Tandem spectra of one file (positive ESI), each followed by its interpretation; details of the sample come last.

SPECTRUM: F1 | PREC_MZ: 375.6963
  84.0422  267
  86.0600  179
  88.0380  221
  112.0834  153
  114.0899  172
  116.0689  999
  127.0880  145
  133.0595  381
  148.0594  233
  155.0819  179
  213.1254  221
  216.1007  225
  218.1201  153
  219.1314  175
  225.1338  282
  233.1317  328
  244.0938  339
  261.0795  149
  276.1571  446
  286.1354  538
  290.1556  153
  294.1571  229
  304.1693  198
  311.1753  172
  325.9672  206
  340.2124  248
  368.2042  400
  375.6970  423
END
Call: By mass alone: 88.0380 C3H6NO2+, 86.0600 C4H8NO+. tR 44 s.

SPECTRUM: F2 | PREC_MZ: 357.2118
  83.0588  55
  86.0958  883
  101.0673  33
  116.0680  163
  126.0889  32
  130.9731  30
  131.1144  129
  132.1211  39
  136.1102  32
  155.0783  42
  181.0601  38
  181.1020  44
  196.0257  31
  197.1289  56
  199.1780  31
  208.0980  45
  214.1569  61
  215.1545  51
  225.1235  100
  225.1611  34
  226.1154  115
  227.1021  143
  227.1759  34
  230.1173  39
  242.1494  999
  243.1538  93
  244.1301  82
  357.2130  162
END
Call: Best ion formula, uncertain: C16H29N4O5+. tR 49 s.
Peaks:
- 86.0958 C5H12N+
- 181.1020 C14H13+
- 197.1289 C10H17N2O2+
- 214.1569 C15H20N+
- 215.1545 C14H19N2+
- 225.1235 C11H17N2O3+
- 227.1021 C10H15N2O4+
- 242.1494 C11H20N3O3+
- 357.2130 precursor
Possible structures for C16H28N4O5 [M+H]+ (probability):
- Leu-Gln-Pro, CC(C)CC(N)C(=O)NC(CCC(N)=O)C(=O)N1CCCC1C(=O)O, p=0.21
- Ile-Gln-Pro, CCC(C)C(N)C(=O)NC(CCC(N)=O)C(=O)N1CCCC1C(=O)O, p=0.10
- Gln-Ile-Pro, CCC(C)C(NC(=O)C(N)CCC(N)=O)C(=O)N1CCCC1C(=O)O, p=0.05
- not listed, p=0.64

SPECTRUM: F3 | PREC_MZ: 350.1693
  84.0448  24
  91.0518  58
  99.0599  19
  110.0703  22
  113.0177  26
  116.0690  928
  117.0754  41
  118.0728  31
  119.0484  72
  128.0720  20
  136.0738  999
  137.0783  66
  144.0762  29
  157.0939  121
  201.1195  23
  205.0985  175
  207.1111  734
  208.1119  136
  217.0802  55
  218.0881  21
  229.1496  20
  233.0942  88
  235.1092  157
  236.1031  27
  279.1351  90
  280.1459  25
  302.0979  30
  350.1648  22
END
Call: [M+H]+ of C17H23N3O5; a weak lead is Ala-Tyr-Pro, CC(N)C(=O)NC(Cc1ccc(O)cc1)C(=O)N1CCCC1C(=O)O or something close to it. Likely class: Carboxylic acids and derivatives. tR 55 s.
Peaks:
- 119.0484 C8H7O+
- 207.1111 C11H15N2O2+
- 217.0802 C8H13N2O5+
- 235.1092 C15H13N3+•
Possible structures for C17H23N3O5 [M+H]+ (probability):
- Ala-Tyr-Pro, CC(N)C(=O)NC(Cc1ccc(O)cc1)C(=O)N1CCCC1C(=O)O, p=0.27
- Tyr-Ala-Pro, CC(NC(=O)C(N)Cc1ccc(O)cc1)C(=O)N1CCCC1C(=O)O, p=0.14
- not listed, p=0.59

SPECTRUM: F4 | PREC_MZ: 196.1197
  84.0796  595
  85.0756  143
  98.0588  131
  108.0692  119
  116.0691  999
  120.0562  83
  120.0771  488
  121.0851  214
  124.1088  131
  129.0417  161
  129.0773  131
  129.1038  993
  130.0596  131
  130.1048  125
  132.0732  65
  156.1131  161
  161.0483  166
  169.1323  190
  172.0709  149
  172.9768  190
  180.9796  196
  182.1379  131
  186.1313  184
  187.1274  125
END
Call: By mass alone: 85.0756 C4H9N2+. tR 116 s.

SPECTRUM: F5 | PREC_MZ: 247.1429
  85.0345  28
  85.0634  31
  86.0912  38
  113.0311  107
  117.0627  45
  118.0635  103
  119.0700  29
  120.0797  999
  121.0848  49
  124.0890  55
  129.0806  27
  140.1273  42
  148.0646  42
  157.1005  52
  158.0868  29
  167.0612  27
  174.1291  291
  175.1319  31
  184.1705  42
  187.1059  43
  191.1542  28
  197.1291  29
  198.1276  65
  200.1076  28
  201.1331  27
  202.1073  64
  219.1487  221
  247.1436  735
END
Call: Best ion formula, uncertain: C14H19N2O2+. tR 165 s.
Peaks:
- 120.0797 C8H10N+
- 157.1005 C12H13+ (loss of C2H6N2O2)
- 219.1487 C13H19N2O+ (loss of CO)
- 247.1436 precursor

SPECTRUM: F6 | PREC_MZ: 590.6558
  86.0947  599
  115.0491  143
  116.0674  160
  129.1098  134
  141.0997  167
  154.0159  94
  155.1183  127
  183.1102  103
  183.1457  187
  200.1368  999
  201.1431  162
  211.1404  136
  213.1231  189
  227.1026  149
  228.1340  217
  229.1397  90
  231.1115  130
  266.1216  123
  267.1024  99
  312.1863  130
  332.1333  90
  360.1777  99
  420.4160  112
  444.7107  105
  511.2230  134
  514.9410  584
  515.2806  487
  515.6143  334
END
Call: By mass alone: 155.1183 C8H15N2O+, 115.0491 C4H7N2O2+. tR 183 s.

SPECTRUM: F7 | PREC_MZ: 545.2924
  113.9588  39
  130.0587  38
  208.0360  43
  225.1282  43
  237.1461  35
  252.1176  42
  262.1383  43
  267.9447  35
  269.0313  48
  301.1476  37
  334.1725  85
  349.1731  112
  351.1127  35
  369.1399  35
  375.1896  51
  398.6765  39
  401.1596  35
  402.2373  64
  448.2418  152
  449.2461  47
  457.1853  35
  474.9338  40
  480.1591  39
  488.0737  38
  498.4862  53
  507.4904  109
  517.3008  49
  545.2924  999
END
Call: Best ion formula, uncertain: C26H42N4NaO7+. This ion alone may not settle the call. tR 199 s.
Peaks:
- 225.1282 C16H17O+
- 252.1176 C8H18N3O6+
- 334.1725 C15H25N3NaO4+
- 351.1127 C14H20N2NaO7+
- 517.3008 C25H42N4NaO6+ (loss of CO)
- 545.2924 precursor

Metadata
Organism listed for the study: Homo sapiens
Acquired on: maXis
Study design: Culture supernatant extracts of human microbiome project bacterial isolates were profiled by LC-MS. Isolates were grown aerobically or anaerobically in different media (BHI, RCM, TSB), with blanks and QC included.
Setting: anaerobic
Extract: SPE, 100% methanol elution
Strain: Clostridium cadaveris CC40 001C
Method: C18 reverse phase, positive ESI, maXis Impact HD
Material: culture supernatant
Medium: brain heart infusion broth
Project: HMP cultures full set
